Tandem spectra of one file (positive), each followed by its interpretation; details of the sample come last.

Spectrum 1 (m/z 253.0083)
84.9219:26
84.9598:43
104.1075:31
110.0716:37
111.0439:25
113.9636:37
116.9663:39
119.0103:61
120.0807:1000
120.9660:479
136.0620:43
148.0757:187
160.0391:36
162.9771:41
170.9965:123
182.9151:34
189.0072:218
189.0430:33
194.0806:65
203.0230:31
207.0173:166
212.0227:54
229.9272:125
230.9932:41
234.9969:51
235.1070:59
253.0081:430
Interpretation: Losses from the precursor: C5H8O4 to 120.9660. tR 26 s.

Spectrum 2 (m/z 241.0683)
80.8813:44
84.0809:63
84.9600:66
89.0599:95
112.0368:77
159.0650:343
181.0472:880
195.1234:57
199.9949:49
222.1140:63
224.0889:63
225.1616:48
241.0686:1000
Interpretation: Tentatively triacetin, CC(=O)OCC(COC(C)=O)OC(C)=O (C9H14O6, [M+Na]+). tR 36 s.
Assigned peaks: m/z 89.0599 C4H9O2+; m/z 159.0650 C7H11O4+ loss of C2H3NaO2; m/z 181.0472 C7H10NaO4+ loss of C2H4O2; m/z 241.0686 precursor
Possible structures for C9H14O6 [M+Na]+ (probability): triacetin, CC(=O)OCC(COC(C)=O)OC(C)=O 0.66; 1,1-diacetyloxypropan-2-yl acetate, CC(=O)OC(C)C(OC(C)=O)OC(C)=O 0.06; none of these 0.28

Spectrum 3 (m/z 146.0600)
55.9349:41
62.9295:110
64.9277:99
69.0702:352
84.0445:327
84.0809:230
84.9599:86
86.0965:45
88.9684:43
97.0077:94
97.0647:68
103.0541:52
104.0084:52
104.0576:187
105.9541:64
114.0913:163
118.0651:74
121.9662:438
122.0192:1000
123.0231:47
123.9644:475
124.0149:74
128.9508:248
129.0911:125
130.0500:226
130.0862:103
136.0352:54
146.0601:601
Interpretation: Composition C9H8NO+; not identified further. Possibly formed in the source. Some main peaks are unassigned, so the spectrum may be mixed. tR 30 s.

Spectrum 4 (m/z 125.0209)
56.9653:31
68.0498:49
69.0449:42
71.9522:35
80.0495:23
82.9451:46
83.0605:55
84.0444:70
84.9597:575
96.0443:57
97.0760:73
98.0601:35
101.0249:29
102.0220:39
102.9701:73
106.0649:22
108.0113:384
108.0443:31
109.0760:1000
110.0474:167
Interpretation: Composition C4H6NaO3+; not identified further. Possibly formed in the source. Some main peaks are unassigned, so the spectrum may be mixed. tR 17 s.

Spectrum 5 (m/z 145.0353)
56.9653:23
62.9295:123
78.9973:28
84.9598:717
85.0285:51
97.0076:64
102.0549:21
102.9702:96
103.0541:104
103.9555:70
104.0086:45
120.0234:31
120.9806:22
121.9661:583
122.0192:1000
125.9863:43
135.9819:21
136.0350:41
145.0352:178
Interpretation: Fragments with one fitting formula: 85.0285 C4H5O2+. tR 33 s.

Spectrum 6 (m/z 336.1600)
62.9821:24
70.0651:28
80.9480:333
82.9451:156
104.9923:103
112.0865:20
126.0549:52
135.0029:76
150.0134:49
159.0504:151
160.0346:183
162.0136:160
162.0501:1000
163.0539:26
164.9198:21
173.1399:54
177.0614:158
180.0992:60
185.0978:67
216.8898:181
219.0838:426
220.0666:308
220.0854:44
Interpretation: Fragments with one fitting formula: 126.0549 C6H8NO2+. tR 17 s.

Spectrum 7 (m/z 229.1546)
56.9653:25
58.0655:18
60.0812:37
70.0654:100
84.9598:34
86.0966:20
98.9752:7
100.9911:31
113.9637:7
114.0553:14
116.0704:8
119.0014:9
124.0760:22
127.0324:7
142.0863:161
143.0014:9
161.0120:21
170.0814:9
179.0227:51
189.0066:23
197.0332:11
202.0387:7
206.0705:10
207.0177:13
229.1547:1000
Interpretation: Best ion formula, uncertain: C11H21N2O3+. Likely class: Carboxylic acids and derivatives. tR 23 s.
Assigned peaks: m/z 58.0655 C3H8N+; m/z 60.0812 C3H10N+; m/z 70.0654 C4H8N+; m/z 86.0966 C5H12N+; m/z 114.0553 C5H8NO2+; m/z 116.0704 C5H10NO2+; m/z 124.0760 C7H10NO+; m/z 142.0863 C7H12NO2+ loss of C4H9NO; m/z 170.0814 C8H12NO3+ loss of C3H9N; m/z 229.1547 precursor
Possible structures for C11H20N2O3 [M]+ (probability): Tmap, CC(C(=O)N1CCCC1C(=O)[O-])[N+](C)(C)C 0.30; none of these 0.70

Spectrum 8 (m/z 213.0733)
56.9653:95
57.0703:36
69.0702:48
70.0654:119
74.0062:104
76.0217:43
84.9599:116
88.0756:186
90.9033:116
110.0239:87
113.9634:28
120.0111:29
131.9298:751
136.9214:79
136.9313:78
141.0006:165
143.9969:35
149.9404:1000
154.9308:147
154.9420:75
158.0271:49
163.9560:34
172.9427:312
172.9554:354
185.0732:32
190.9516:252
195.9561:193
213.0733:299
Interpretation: Fragments with one fitting formula: 70.0654 C4H8N+. tR 39 s.

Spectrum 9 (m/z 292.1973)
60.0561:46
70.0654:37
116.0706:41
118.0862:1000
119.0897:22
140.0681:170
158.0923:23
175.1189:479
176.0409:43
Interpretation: Not annotated. tR 15 s.

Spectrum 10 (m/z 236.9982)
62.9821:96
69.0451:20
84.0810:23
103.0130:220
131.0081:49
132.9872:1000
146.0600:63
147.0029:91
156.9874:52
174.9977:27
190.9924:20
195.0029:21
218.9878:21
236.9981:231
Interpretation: Likely inorganic or metal-containing ion. tR 21 s.

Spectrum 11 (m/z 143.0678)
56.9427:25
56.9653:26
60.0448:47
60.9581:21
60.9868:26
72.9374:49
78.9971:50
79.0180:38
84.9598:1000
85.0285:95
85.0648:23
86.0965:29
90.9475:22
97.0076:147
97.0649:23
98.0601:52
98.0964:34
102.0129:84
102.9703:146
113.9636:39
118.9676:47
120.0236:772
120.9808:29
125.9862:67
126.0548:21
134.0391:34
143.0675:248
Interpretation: Fragments with one fitting formula: 98.0601 C5H8NO+, 85.0285 C4H5O2+. tR 27 s.

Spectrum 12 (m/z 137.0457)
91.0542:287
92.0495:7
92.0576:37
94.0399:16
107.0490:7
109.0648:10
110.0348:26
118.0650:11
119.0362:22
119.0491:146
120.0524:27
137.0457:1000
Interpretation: Composition C5H5N4O+; not identified further. tR 22 s.

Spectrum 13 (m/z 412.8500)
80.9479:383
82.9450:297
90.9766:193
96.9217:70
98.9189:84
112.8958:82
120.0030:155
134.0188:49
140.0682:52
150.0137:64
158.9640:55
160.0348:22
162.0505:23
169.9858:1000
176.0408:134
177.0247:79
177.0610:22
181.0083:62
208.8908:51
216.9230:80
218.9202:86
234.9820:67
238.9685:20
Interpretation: Likely inorganic or metal-containing ion. tR 15 s.

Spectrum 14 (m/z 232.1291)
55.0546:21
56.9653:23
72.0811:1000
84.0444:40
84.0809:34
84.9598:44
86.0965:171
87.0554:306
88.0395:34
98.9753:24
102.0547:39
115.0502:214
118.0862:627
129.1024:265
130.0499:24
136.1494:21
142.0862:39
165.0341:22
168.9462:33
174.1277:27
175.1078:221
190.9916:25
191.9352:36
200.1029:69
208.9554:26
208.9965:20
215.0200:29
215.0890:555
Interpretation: [M+H]+ of C9H17N3O4; a weak lead is Gly-Gly-Val, CC(C)C(NC(=O)CNC(=O)CN)C(=O)O or something close to it. Likely class: Carboxylic acids and derivatives. tR 25 s.
Assigned peaks: m/z 72.0811 C4H10N+; m/z 84.0444 C4H6NO+; m/z 86.0965 C5H12N+; m/z 87.0554 C3H7N2O+; m/z 115.0502 C4H7N2O2+; m/z 118.0862 C5H12NO2+; m/z 129.1024 C6H13N2O+; m/z 175.1078 C7H15N2O3+ loss of C2H3NO; m/z 200.1029 C8H14N3O3+ loss of CH4O
Possible structures for C9H17N3O4 [M+H]+ (probability): Gly-Gly-Val, CC(C)C(NC(=O)CNC(=O)CN)C(=O)O 0.62; 2-[[2-[(2-aminoacetyl)amino]acetyl]amino]pentanoic acid, CCCC(NC(=O)CNC(=O)CN)C(=O)O 0.05; none of these 0.33

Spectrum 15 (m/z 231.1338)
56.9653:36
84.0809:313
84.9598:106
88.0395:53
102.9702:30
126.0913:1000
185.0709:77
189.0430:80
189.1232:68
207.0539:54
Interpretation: [M+H]+ of C10H18N2O4, probably N,N'-Diacetyl-lysine, CC(=O)NCCCCC(NC(C)=O)C(=O)O. Likely class: Carboxylic acids and derivatives. tR 31 s.
Assigned peaks: m/z 84.0809 C5H10N+; m/z 88.0395 C3H6NO2+; m/z 126.0913 C7H12NO+; m/z 189.1232 C8H17N2O3+ loss of C2H2O
Possible structures for C10H18N2O4 [M+H]+ (probability): N,N'-Diacetyl-lysine, CC(=O)NCCCCC(NC(C)=O)C(=O)O 0.76; none of these 0.24

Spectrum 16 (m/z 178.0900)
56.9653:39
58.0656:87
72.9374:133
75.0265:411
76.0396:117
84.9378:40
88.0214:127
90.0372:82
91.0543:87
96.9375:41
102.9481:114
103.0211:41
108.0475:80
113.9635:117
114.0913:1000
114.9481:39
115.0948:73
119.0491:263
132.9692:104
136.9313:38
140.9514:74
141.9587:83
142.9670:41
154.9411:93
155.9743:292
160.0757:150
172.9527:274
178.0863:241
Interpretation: Best ion formula, uncertain: C7H16NO2S+. tR 35 s.
Assigned peaks: m/z 58.0656 C3H8N+; m/z 75.0265 C3H7S+; m/z 76.0396 C2H6NO2+; m/z 88.0214 C3H6NS+ loss of C4H10O2; m/z 90.0372 C3H8NS+ loss of C4H8O2; m/z 91.0543 C7H7+ loss of H9NO2S; m/z 103.0211 C4H7OS+ loss of C3H9NO; m/z 108.0475 C3H10NOS+ loss of C4H6O; m/z 114.0913 C6H12NO+ loss of CH4OS

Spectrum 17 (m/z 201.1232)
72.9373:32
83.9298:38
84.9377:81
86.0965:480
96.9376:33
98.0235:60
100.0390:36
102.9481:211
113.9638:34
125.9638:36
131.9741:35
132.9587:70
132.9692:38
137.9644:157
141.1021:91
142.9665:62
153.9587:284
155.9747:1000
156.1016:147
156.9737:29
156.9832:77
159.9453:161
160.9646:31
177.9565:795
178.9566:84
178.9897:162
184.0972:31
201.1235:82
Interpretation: Best ion formula, uncertain: C9H17N2O3+. The call may need more than this one scan. Some main peaks are unassigned, so the spectrum may be mixed. tR 40 s.

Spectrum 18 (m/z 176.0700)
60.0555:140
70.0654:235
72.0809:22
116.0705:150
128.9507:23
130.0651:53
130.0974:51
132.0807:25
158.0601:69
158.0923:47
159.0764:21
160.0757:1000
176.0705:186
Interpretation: Best ion formula, uncertain: C10H10NO2+. tR 27 s.

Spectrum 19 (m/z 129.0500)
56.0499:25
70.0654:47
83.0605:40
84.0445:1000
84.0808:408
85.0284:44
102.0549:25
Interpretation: No confident match or formula. tR 17 s.

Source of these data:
Species: Mus musculus
MS platform: Q Exactive
Sample metadata: treatment: sleep deprivation; extract: methanol-water (4:1); strain: C57BL/6N; method: C18 reverse phase, positive mode, Q Exactive; material: serum
Title: ONR Primary - plasma
